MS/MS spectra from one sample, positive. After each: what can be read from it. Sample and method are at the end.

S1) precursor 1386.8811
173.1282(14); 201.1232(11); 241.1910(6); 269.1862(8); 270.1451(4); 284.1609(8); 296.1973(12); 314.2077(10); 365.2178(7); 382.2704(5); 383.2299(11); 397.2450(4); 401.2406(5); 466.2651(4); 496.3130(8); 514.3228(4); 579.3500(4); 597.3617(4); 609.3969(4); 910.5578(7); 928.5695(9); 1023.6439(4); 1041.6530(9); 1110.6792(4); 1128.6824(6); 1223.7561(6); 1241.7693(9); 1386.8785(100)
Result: Low-mass fragments fit 173.1282 C8H17N2O2+. No confident formula. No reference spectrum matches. Retention 516 s.

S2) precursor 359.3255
69.0334(6) [C4H5O+]; 70.0650(100) [C4H8N+]; 84.0444(5) [C4H6NO+]; 87.0916(6) [C4H11N2+]; 88.0756(17) [C4H10NO+]; 100.0756(28) [C5H10NO+]; 129.1022(20) [C6H13N2O+]; 294.2807(30); 312.2906(9) [C19H38NO2+ loss of CH5NO]; 323.3071(12); 341.3184(7)
Result: Tentative composition C20H43N2O3+. Confidence 0.68. Retention 538 s.

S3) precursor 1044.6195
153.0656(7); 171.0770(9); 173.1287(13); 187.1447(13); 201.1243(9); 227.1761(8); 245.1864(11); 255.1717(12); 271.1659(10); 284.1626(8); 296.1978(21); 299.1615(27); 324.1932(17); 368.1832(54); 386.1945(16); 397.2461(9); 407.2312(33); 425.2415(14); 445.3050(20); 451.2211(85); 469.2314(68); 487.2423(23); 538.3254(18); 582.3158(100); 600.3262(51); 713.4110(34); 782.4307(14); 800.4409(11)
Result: Low-mass fragments fit 173.1287 C8H17N2O2+, 153.0656 C7H9N2O2+. No confident formula. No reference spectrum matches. Retention 506 s.

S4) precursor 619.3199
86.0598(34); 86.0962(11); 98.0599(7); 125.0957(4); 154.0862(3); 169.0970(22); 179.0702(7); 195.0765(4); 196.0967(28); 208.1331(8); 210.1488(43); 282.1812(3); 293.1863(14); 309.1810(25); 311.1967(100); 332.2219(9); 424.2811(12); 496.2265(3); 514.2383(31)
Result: Low-mass fragments fit 169.0970 C8H13N2O2+, 98.0599 C5H8NO+, 86.0962 C5H12N+, 86.0598 C4H8NO+. Tentative formulas, best first: C27H47N4O12+, score 0.08. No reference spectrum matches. Retention 461 s.

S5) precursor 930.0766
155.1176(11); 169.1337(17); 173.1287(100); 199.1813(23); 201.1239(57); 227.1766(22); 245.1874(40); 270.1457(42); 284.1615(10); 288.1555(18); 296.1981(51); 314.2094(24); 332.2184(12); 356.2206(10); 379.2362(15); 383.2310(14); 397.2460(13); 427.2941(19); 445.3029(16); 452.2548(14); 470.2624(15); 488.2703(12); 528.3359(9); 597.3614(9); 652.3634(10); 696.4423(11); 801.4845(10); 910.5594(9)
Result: Low-mass fragments fit 173.1287 C8H17N2O2+, 169.1337 C9H17N2O+, 155.1176 C8H15N2O+. No confident formula. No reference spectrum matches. Retention 541 s.

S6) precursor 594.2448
98.0596(12) [C5H8NO+]; 166.1361(3); 203.0069(6); 284.1646(5) [C18H22NO2+]; 354.2041(29); 362.1489(6) [C18H26ClNNaO3+]; 414.2257(13); 428.2049(14); 432.1929(5) [C24H31ClNO4+]; 436.2487(5) [C27H34NO4+]; 437.1714(3); 454.2565(4) [C25H37NNaO5+]; 464.1810(84) [C22H32ClNNaO6+]; 498.2442(7); 500.6746(3); 512.2401(10); 534.2224(55) [C26H38ClNNaO7+ loss of C2H4O2]; 558.2643(3); 594.2446(100) [precursor]
Result: [M+Na]+ of C28H42ClNO9; a weak lead is Thailanstatin B, CC(=O)OC(C)C=CC(=O)NC1CC(C)C(CC=C(C)C=CC2OC(CC(=O)O)CC(O)(CCl)C2O)OC1C or something close to it. Confidence 0.51. Retention 461 s.
Ranked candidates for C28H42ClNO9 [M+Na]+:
- Thailanstatin B, CC(=O)OC(C)C=CC(=O)NC1CC(C)C(CC=C(C)C=CC2OC(CC(=O)O)CC(O)(CCl)C2O)OC1C 38%
- not listed 62%

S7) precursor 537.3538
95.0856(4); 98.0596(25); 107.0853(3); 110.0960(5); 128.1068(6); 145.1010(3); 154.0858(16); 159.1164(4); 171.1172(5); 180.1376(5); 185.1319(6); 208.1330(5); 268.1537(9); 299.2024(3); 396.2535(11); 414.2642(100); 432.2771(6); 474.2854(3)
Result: Tentative composition C29H49N2O7+. Retention 507 s.

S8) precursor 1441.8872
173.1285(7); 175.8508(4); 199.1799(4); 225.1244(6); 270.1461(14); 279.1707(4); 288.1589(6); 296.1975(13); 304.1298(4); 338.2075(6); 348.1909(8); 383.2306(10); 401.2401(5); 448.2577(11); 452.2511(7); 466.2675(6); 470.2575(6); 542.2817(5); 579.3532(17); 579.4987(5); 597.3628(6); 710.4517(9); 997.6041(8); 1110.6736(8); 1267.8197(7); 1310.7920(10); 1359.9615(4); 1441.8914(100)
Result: Low-mass fragments fit 173.1285 C8H17N2O2+. No confident formula. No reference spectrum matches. Retention 502 s.

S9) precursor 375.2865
70.0653(50) [C4H8N+]; 115.0871(100) [C5H11N2O+]; 116.0711(13) [C5H10NO2+]; 133.0978(4) [C5H13N2O2+]; 141.0664(5) [C6H9N2O2+]; 174.0770(5) [C7H12NO4+]
Result: Tentative composition C19H39N2O5+. Confidence 0.51. Retention 476 s.

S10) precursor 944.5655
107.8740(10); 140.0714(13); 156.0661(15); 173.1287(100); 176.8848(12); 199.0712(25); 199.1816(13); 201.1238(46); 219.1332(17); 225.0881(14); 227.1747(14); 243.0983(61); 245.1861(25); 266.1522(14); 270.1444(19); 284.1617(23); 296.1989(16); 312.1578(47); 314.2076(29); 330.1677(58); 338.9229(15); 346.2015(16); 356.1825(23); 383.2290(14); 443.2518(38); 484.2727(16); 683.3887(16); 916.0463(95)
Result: Low-mass fragments fit 173.1287 C8H17N2O2+, 156.0661 C7H10NO3+. No confident formula. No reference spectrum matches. Retention 538 s.

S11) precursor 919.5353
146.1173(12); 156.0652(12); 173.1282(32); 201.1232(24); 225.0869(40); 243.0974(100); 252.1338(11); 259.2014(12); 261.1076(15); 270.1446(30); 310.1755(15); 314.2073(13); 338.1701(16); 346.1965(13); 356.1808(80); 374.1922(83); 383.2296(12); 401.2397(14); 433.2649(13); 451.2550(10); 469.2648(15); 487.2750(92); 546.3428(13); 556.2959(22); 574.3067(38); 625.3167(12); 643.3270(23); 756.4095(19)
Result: Low-mass fragments fit 173.1282 C8H17N2O2+, 156.0652 C7H10NO3+, 146.1173 C7H16NO2+. No confident formula. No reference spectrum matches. Retention 467 s.

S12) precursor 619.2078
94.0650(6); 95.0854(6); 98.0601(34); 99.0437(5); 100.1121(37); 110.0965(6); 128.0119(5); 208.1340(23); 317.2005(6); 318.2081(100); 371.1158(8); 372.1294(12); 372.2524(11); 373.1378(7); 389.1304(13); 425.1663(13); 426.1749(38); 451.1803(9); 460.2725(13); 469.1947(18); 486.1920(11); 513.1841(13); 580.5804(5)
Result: Low-mass fragments fit 110.0965 C7H12N+, 100.1121 C6H14N+, 99.0437 C5H7O2+, 98.0601 C5H8NO+, 95.0854 C7H11+, 94.0650 C6H8N+. No confident formula. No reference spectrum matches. Retention 504 s.

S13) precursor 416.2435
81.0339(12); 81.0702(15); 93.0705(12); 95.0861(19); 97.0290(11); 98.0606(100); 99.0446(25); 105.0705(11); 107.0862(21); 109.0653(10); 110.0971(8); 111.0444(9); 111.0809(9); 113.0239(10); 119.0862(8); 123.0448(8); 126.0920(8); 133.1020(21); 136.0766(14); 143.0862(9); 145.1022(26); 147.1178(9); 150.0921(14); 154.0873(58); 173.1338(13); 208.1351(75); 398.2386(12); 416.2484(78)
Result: Low-mass fragments fit 111.0809 C7H11O+, 111.0444 C6H7O2+, 109.0653 C7H9O+, 99.0446 C5H7O2+, 98.0606 C5H8NO+, 95.0861 C7H11+, 93.0705 C7H9+, 81.0702 C6H9+, 81.0339 C5H5O+. No confident formula. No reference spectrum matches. Retention 490 s.

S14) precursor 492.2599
79.0539(15) [C6H7+]; 81.0333(20) [C5H5O+]; 93.0701(13) [C7H9+]; 95.0496(11) [C6H7O+]; 95.0857(13) [C7H11+]; 98.0600(100) [C5H8NO+]; 99.0440(17) [C5H7O2+]; 99.0633(25); 110.0961(11) [C7H12N+]; 124.0754(10) [C7H10NO+]; 136.0766(22) [C8H10NO+]; 141.0553(13) [C7H9O3+]; 150.0914(20) [C9H12NO+]; 151.0953(11); 154.0862(63) [C8H12NO2+]; 155.0895(11); 180.1381(18) [C11H18NO+]; 181.1416(19); 208.1342(25); 209.1364(24); 224.1593(13); 252.1606(13); 253.1622(16); 316.2286(19); 317.2318(45) [C17H33O5+]; 433.2443(23) [C24H35NO6+•]; 449.3106(12); 475.2888(12)
Result: Tentative composition C26H38NO8+. Possibly formed in the source. Confidence 0.83. Retention 478 s.

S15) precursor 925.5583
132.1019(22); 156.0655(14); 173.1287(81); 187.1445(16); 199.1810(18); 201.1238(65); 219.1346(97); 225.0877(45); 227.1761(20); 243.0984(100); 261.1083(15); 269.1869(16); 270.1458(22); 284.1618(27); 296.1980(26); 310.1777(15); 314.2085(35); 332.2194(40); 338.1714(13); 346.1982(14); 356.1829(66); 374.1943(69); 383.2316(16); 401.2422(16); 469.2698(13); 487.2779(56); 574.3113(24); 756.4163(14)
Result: Low-mass fragments fit 173.1287 C8H17N2O2+, 156.0655 C7H10NO3+, 132.1019 C6H14NO2+. No confident formula. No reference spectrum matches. Retention 540 s.

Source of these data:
Organism: Burkholderia
Acquired on: Orbitrap ID-X
Preparation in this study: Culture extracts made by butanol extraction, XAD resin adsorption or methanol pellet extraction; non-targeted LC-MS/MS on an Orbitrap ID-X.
Sample: extract: methanol pellet extraction; method: Orbitrap ID-X LC-MS/MS
Title: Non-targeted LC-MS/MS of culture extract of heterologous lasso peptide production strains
